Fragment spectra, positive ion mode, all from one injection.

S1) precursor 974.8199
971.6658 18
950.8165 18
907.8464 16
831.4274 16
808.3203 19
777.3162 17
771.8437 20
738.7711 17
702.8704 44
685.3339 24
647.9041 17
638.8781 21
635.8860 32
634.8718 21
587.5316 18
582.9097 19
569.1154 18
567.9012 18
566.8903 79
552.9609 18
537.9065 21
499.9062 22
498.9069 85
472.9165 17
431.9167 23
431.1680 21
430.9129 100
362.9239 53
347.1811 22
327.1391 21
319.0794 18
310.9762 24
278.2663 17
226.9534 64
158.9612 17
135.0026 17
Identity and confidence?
Tentative composition C63H108NO6+. This scan alone may not settle the call. Much of the strong signal is not assigned to this ion. Retention time: 11.6 min.

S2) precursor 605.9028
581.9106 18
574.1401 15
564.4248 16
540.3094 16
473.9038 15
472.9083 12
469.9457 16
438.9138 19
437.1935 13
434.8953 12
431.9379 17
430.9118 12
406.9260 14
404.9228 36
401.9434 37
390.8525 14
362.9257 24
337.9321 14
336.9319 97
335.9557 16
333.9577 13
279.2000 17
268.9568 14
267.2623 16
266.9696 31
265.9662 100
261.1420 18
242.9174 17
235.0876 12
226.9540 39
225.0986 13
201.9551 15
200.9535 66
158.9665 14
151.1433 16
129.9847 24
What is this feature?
Reads as inorganic or metal-containing ion. Retention time: 11.6 min.

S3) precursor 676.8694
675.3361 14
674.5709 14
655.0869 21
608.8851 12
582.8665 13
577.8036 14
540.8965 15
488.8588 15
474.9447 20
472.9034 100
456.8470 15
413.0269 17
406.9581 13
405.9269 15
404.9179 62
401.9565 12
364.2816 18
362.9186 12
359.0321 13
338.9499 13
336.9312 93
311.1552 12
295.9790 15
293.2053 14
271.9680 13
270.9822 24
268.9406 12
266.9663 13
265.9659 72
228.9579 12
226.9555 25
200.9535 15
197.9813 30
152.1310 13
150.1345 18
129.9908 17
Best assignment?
Reads as inorganic or metal-containing ion. Retention time: 11.7 min.

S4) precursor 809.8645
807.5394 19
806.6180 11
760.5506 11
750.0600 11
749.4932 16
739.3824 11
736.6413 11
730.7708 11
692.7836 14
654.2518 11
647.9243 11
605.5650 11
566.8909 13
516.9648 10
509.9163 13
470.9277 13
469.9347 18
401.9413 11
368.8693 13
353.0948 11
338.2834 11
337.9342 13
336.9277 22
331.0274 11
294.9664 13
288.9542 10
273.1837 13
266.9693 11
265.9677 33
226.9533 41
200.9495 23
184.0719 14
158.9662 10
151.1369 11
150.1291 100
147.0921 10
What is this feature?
Unassigned. Retention time: 11.8 min.

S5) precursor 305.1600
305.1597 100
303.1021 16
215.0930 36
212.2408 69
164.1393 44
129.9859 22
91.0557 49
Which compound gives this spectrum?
Precursor loses C2H8NO4P to 164.1393. Retention time: 11.9 min.

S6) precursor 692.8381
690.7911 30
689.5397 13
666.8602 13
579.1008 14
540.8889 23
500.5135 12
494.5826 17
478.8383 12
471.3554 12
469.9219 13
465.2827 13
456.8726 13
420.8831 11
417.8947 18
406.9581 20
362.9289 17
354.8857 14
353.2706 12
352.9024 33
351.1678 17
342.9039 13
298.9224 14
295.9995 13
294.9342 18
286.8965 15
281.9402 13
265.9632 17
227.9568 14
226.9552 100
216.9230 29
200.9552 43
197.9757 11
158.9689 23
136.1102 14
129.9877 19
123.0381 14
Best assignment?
Reads as inorganic or metal-containing ion. Retention time: 11.9 min.

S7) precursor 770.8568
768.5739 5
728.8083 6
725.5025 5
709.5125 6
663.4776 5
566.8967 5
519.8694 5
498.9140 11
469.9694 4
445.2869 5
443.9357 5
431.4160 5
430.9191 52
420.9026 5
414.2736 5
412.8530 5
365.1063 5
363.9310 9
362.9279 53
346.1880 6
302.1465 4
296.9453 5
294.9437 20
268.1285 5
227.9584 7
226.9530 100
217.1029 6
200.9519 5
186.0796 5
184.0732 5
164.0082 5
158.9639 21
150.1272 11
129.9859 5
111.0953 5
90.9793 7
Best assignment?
Reads as salt cluster ion (C11H7O18F6Na10+). This scan alone may not settle the call. Retention time: 12.0 min.

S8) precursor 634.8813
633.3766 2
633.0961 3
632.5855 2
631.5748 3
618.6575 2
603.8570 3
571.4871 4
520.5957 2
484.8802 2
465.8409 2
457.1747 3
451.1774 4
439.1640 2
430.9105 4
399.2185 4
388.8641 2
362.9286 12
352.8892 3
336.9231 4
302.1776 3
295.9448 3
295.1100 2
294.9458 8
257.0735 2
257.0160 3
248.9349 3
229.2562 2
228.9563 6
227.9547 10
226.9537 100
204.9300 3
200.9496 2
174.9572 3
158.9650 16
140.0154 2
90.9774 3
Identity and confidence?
Reads as inorganic or metal-containing ion. Retention time: 12.0 min.

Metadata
Source: Homo sapiens
Mass spectrometer: maXis
Preparation in this study: Mucus samples analysed by UPLC-MS/MS on a maXis QTOF instrument.
Material: sinus mucus
Study: CF sinusitis samples
Keywords: cystic fibrosis, sinusitis, sputum
